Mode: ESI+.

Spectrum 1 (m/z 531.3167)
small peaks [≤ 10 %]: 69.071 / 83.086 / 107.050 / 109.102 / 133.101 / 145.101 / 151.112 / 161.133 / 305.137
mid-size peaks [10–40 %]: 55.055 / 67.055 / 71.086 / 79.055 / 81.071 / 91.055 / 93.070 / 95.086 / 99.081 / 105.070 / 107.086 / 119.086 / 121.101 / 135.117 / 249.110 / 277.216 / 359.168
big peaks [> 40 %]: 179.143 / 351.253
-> Tentatively the lipid MGMG 18:3;O (C27H46O10, [M+H]+). Energy setting: 27.5.
Annotated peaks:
  55.055 = C4H7+
  67.055 = C5H7+
  69.071 = C5H9+
  71.086 = C5H11+
  79.055 = C6H7+
  81.071 = C6H9+
  83.086 = C6H11+
  91.055 = C7H7+
  93.070 = C7H9+
  95.086 = C7H11+
  99.081 = C6H11O+
  105.070 = C8H9+
  107.050 = C7H7O+
  107.086 = C8H11+
  109.102 = C8H13+
  119.086 = C9H11+
  121.101 = C9H13+
  133.101 = C10H13+
  135.117 = C10H15+
  145.101 = C11H13+
  151.112 = C10H15O+
  161.133 = C12H17+
  179.143 = C12H19O+
  277.216 = C18H29O2+
  351.253 = C21H35O4+

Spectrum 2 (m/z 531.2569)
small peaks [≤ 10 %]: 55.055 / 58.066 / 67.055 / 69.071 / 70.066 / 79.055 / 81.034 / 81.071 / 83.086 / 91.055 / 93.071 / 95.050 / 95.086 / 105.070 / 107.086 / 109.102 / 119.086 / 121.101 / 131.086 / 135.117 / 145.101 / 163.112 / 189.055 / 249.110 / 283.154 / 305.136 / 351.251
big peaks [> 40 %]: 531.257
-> Fragments with one fitting formula: 163.112 C11H15O+, 145.101 C11H13+, 135.117 C10H15+, 131.086 C10H11+, 121.101 C9H13+, 119.086 C9H11+, 109.102 C8H13+, 107.086 C8H11+, 105.070 C8H9+, 95.086 C7H11+, 95.050 C6H7O+, 93.071 C7H9+, 91.055 C7H7+, 83.086 C6H11+, 81.071 C6H9+, 79.055 C6H7+. Commonly read as 91.055 (benzyl or tropylium), though other structures fit. Energy setting: 27.5.

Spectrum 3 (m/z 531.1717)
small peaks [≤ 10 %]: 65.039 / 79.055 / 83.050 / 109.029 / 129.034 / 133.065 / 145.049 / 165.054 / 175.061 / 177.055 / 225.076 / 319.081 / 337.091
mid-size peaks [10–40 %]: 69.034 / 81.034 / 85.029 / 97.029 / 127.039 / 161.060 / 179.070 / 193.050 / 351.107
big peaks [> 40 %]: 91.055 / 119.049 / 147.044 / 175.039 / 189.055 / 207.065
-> Ion C23H31O14+, likely [M+H]+ of C23H30O14; structure open. Likely class: Prenol lipids. Energy setting: 27.5.
Annotated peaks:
  65.039 = C5H5+
  69.034 = C4H5O+
  79.055 = C6H7+
  81.034 = C5H5O+
  83.050 = C5H7O+
  85.029 = C4H5O2+
  91.055 = C7H7+
  97.029 = C5H5O2+
  109.029 = C6H5O2+
  119.049 = C8H7O+
  127.039 = C6H7O3+
  129.034 = C9H5O+
  133.065 = C9H9O+
  145.049 = C6H9O4+
  147.044 = C9H7O2+
  161.060 = C10H9O2+
  165.054 = C9H9O3+
  175.039 = C10H7O3+
  175.061 = C7H11O5+
  177.055 = C10H9O3+
  179.070 = C10H11O3+
  189.055 = C11H9O3+
  193.050 = C10H9O4+
  207.065 = C11H11O4+
  225.076 = C11H13O5+
  319.081 = C16H15O7+

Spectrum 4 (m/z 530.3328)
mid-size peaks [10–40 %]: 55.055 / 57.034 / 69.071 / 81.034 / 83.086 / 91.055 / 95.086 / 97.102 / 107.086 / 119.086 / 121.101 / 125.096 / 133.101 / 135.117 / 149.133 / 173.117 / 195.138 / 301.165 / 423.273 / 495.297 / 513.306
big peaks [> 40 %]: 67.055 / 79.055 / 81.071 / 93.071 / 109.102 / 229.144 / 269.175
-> Ion C27H48NO9+, likely [M+NH4]+ of C27H44O9; structure open. Energy setting: 27.5.
Annotated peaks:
  55.055 = C4H7+
  57.034 = C3H5O+
  67.055 = C5H7+
  69.071 = C5H9+
  79.055 = C6H7+
  81.034 = C5H5O+
  81.071 = C6H9+
  83.086 = C6H11+
  91.055 = C7H7+
  93.071 = C7H9+
  95.086 = C7H11+
  97.102 = C7H13+
  107.086 = C8H11+
  109.102 = C8H13+
  119.086 = C9H11+
  121.101 = C9H13+
  125.096 = C8H13O+
  133.101 = C10H13+
  135.117 = C10H15+
  149.133 = C11H17+
  173.117 = C9H17O3+
  195.138 = C12H19O2+
  229.144 = C12H21O4+
  269.175 = C15H25O4+
  301.165 = C15H25O6+
  495.297 = C27H43O8+ (loss of H2O + NH3)
  513.306 = C27H45O9+ (loss of NH3)

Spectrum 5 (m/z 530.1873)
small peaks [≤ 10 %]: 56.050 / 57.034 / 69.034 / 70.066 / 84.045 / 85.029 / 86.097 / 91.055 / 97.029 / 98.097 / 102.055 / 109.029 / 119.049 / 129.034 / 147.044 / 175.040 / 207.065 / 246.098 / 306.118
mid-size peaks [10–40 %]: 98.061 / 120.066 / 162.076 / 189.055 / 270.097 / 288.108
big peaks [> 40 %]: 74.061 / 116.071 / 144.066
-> Best ion formula, uncertain: C23H32NO13+. Energy setting: 27.5.
Annotated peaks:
  56.050 = C3H6N+
  70.066 = C4H8N+
  74.061 = C3H8NO+
  86.097 = C5H12N+
  91.055 = C7H7+
  98.061 = C5H8NO+
  102.055 = C4H8NO2+
  109.029 = C6H5O2+
  116.071 = C5H10NO2+
  119.049 = C8H7O+
  120.066 = C4H10NO3+
  129.034 = C9H5O+
  144.066 = C6H10NO3+
  147.044 = C9H7O2+
  162.076 = C6H12NO4+
  189.055 = C11H9O3+
  270.097 = C12H16NO6+
  288.108 = C12H18NO7+

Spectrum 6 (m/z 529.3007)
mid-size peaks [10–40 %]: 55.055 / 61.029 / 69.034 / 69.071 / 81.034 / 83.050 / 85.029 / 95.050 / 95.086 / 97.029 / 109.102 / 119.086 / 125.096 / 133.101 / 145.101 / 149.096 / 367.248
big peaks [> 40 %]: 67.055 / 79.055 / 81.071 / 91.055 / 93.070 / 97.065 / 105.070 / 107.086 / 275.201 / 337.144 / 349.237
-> Ion C27H45O10+, likely [M+H]+ of C27H44O10; structure open. Likely class: Fatty Acyls. Energy setting: 27.5.
Annotated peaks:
  55.055 = C4H7+
  61.029 = C2H5O2+
  67.055 = C5H7+
  69.034 = C4H5O+
  69.071 = C5H9+
  79.055 = C6H7+
  81.034 = C5H5O+
  81.071 = C6H9+
  83.050 = C5H7O+
  85.029 = C4H5O2+
  91.055 = C7H7+
  93.070 = C7H9+
  95.050 = C6H7O+
  95.086 = C7H11+
  97.029 = C5H5O2+
  97.065 = C6H9O+
  105.070 = C8H9+
  107.086 = C8H11+
  109.102 = C8H13+
  119.086 = C9H11+
  125.096 = C8H13O+
  133.101 = C10H13+
  145.101 = C11H13+
  149.096 = C10H13O+
  275.201 = C18H27O2+
  349.237 = C21H33O4+
  367.248 = C21H35O5+

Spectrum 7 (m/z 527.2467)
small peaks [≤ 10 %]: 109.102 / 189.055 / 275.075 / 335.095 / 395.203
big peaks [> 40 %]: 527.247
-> Ion C24H40NaO11+, likely [M+Na]+ of C24H40O11; structure open. Energy setting: 27.5.
Ranked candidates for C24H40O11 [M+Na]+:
  Blumenol C O-[apiosyl-(1->6)-glucoside], CC1=CC(=O)CC(C)(C)C1CCC(C)OC1OC(COC2OCC(O)(CO)C2O)C(O)C(O)C1O (0.08)
  CC(=O)CCC1=C(C)CC(OC2OC(COC3OCC(O)(CO)C3O)C(O)C(O)C2O)CC1(C)C (0.04)
  none of these (0.88)
Annotated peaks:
  109.102 = C8H13+
  189.055 = C11H9O3+
  275.075 = C9H16NaO8+
  335.095 = C11H20NaO10+
  527.247 = C24H40NaO11+ (precursor)

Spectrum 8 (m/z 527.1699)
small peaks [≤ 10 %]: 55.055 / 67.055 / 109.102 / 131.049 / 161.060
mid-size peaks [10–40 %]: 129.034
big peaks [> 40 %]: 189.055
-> Candidate ion formulas, none certain: C31H27O8+, score 0.79. Under C31H27O8+: main product ions: 189.055 C11H9O3+, 161.060 C10H9O2+, 129.034 C9H5O+, 67.055 C5H7+. Energy setting: 27.5.

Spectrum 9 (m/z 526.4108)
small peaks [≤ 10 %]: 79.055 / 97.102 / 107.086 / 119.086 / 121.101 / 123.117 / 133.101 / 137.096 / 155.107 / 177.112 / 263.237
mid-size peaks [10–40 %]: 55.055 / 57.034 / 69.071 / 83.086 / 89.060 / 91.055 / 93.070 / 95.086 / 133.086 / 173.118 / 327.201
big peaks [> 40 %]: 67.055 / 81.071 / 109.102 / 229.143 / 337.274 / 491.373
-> Ion C30H56NO6+, likely [M+NH4]+ of C30H52O6; structure open. Likely class: Glycerolipids. Energy setting: 27.5.
Annotated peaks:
  55.055 = C4H7+
  57.034 = C3H5O+
  67.055 = C5H7+
  69.071 = C5H9+
  79.055 = C6H7+
  81.071 = C6H9+
  83.086 = C6H11+
  91.055 = C7H7+
  93.070 = C7H9+
  95.086 = C7H11+
  97.102 = C7H13+
  107.086 = C8H11+
  109.102 = C8H13+
  119.086 = C9H11+
  121.101 = C9H13+
  123.117 = C9H15+
  133.101 = C10H13+
  137.096 = C9H13O+
  155.107 = C9H15O2+
  173.118 = C9H17O3+
  229.143 = C12H21O4+
  263.237 = C18H31O+
  337.274 = C21H37O3+
  491.373 = C30H51O5+ (loss of H2O + NH3)

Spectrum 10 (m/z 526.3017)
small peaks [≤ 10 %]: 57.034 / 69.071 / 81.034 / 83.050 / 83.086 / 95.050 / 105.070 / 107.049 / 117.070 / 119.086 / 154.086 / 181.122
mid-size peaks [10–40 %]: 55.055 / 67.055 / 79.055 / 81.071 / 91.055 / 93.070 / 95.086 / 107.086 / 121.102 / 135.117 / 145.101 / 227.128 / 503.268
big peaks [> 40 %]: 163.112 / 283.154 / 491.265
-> Ion C27H44NO9+, likely [M+NH4]+ of C27H40O9; structure open. Energy setting: 27.5.
Annotated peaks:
  55.055 = C4H7+
  57.034 = C3H5O+
  67.055 = C5H7+
  69.071 = C5H9+
  79.055 = C6H7+
  81.034 = C5H5O+
  81.071 = C6H9+
  83.050 = C5H7O+
  83.086 = C6H11+
  91.055 = C7H7+
  93.070 = C7H9+
  95.050 = C6H7O+
  95.086 = C7H11+
  105.070 = C8H9+
  107.049 = C7H7O+
  107.086 = C8H11+
  117.070 = C9H9+
  119.086 = C9H11+
  121.102 = C9H13+
  135.117 = C10H15+
  145.101 = C11H13+
  154.086 = C8H12NO2+
  163.112 = C11H15O+
  181.122 = C11H17O2+
  227.128 = C12H19O4+
  283.154 = C15H23O5+
  491.265 = C27H39O8+ (loss of H2O + NH3)

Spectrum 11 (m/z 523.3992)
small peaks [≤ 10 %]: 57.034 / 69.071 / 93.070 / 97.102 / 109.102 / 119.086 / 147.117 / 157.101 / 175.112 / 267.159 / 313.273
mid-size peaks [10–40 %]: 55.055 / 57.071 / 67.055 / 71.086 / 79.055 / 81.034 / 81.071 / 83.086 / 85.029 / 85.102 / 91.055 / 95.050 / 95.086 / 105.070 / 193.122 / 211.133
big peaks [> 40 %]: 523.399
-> Best ion formula, uncertain: C31H55O6+. Energy setting: 27.5.
Annotated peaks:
  55.055 = C4H7+
  57.034 = C3H5O+
  57.071 = C4H9+
  67.055 = C5H7+
  69.071 = C5H9+
  71.086 = C5H11+
  79.055 = C6H7+
  81.034 = C5H5O+
  81.071 = C6H9+
  83.086 = C6H11+
  85.029 = C4H5O2+
  85.102 = C6H13+
  91.055 = C7H7+
  93.070 = C7H9+
  95.050 = C6H7O+
  95.086 = C7H11+
  97.102 = C7H13+
  105.070 = C8H9+
  109.102 = C8H13+
  119.086 = C9H11+
  147.117 = C11H15+
  157.101 = C12H13+
  175.112 = C12H15O+
  193.122 = C12H17O2+
  211.133 = C12H19O3+
  267.159 = C15H23O4+
  523.399 = C31H55O6+ (precursor)

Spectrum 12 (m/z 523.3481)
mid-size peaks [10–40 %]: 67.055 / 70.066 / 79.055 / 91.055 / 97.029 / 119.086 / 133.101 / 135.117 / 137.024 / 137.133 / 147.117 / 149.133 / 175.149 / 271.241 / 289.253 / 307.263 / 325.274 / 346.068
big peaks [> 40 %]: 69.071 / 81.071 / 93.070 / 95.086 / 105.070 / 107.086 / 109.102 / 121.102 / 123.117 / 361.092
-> Fragments with one fitting formula: 149.133 C11H17+, 147.117 C11H15+, 137.133 C10H17+, 135.117 C10H15+, 133.101 C10H13+, 123.117 C9H15+, 121.102 C9H13+, 119.086 C9H11+, 109.102 C8H13+, 107.086 C8H11+, 105.070 C8H9+, 97.029 C5H5O2+, 95.086 C7H11+, 93.070 C7H9+, 91.055 C7H7+. Commonly read as 91.055 (benzyl or tropylium), though other structures fit. Energy setting: 27.5.

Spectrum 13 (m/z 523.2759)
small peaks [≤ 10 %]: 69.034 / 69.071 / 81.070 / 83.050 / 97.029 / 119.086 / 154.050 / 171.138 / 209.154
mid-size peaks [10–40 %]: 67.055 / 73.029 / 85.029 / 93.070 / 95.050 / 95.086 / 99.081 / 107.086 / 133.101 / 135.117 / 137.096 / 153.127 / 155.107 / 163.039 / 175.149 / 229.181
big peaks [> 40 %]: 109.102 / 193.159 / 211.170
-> Ion C24H43O12+, likely [M+H]+ of C24H42O12; structure open. Energy setting: 27.5.
Annotated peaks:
  67.055 = C5H7+
  69.034 = C4H5O+
  69.071 = C5H9+
  73.029 = C3H5O2+
  81.070 = C6H9+
  83.050 = C5H7O+
  85.029 = C4H5O2+
  93.070 = C7H9+
  95.050 = C6H7O+
  95.086 = C7H11+
  97.029 = C5H5O2+
  99.081 = C6H11O+
  107.086 = C8H11+
  109.102 = C8H13+
  119.086 = C9H11+
  133.101 = C10H13+
  135.117 = C10H15+
  137.096 = C9H13O+
  153.127 = C10H17O+
  155.107 = C9H15O2+
  163.039 = C9H7O3+
  171.138 = C10H19O2+
  175.149 = C13H19+
  193.159 = C13H21O+
  209.154 = C13H21O2+
  211.170 = C13H23O2+
  229.181 = C13H25O3+

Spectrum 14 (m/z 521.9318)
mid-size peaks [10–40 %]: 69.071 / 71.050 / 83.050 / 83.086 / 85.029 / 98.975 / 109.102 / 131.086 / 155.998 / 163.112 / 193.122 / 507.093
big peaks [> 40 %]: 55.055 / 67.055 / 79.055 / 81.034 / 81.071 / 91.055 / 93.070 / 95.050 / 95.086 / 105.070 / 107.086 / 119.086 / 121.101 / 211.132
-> Fragments with one fitting formula: 163.112 C11H15O+, 131.086 C10H11+, 121.101 C9H13+, 119.086 C9H11+, 109.102 C8H13+, 107.086 C8H11+, 105.070 C8H9+, 95.086 C7H11+, 95.050 C6H7O+, 93.070 C7H9+, 91.055 C7H7+, 85.029 C4H5O2+, 83.086 C6H11+, 83.050 C5H7O+, 81.034 C5H5O+, 79.055 C6H7+, 71.050 C4H7O+. Commonly read as 91.055 (benzyl or tropylium), though other structures fit. Energy setting: 27.5.

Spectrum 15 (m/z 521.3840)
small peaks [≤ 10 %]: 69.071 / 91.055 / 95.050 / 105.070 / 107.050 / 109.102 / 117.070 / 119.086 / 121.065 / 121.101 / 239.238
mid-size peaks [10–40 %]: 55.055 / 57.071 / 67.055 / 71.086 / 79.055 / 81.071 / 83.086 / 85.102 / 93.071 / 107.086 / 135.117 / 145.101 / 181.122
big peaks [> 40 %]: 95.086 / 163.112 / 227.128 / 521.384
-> Best ion formula, uncertain: C31H53O6+. Energy setting: 27.5.
Annotated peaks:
  55.055 = C4H7+
  57.071 = C4H9+
  67.055 = C5H7+
  69.071 = C5H9+
  71.086 = C5H11+
  79.055 = C6H7+
  81.071 = C6H9+
  83.086 = C6H11+
  85.102 = C6H13+
  91.055 = C7H7+
  93.071 = C7H9+
  95.050 = C6H7O+
  95.086 = C7H11+
  105.070 = C8H9+
  107.050 = C7H7O+
  107.086 = C8H11+
  109.102 = C8H13+
  117.070 = C9H9+
  119.086 = C9H11+
  121.065 = C8H9O+
  121.101 = C9H13+
  135.117 = C10H15+
  145.101 = C11H13+
  163.112 = C11H15O+
  181.122 = C11H17O2+
  227.128 = C12H19O4+
  239.238 = C16H31O+
  521.384 = C31H53O6+ (precursor)

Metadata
Source given for the study: Gardenia jasminoides
Acquired on: Q Exactive
Title: Reference metabolome of Gardenia jasminoides, several tissues, redundant spectra removed
